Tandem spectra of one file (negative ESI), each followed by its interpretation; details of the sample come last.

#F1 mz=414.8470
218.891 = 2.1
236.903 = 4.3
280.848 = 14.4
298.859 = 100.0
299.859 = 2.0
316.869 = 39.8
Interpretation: Reads as inorganic or metal-containing ion. (p = 0.80).

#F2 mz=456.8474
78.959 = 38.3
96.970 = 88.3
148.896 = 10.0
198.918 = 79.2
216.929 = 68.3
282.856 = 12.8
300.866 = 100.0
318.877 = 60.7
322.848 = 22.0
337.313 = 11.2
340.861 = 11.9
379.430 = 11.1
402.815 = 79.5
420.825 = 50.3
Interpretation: Reads as inorganic or metal-containing ion. (p = 0.80).

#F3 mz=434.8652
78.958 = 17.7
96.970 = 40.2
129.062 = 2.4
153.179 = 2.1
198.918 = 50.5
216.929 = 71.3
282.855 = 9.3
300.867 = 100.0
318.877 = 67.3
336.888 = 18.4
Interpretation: Reads as inorganic or metal-containing ion. (p = 0.80).

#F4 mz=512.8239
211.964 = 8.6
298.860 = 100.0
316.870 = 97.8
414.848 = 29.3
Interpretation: Reads as inorganic or metal-containing ion. (p = 0.80).

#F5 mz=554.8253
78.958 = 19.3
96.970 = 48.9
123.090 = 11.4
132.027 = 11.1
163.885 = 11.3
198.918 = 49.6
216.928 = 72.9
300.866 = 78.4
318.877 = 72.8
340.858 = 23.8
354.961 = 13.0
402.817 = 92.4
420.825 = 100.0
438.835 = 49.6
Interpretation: Reads as inorganic or metal-containing ion. (p = 0.80).

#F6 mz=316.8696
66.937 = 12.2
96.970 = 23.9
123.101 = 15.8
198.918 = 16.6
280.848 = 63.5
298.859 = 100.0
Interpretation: Reads as inorganic or metal-containing ion. (p = 0.80).

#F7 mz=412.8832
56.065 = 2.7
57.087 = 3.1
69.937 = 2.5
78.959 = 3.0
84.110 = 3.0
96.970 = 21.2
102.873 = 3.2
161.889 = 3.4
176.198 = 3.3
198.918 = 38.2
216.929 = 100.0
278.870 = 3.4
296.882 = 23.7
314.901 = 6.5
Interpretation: Reads as inorganic or metal-containing ion. (p = 0.80).

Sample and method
Source: Homo sapiens
MS platform: Thermo Q Exactive Orbitrap
Sample: method: negative polarity, reversed-phase C18; strain: LNCaP AI; material: LNCaP AI cells; extract: butanol-methanol (1:1); chromatography: Reversed phase; Acquity CSH C18 (100 x 2.1mm, 1.7um)
Study: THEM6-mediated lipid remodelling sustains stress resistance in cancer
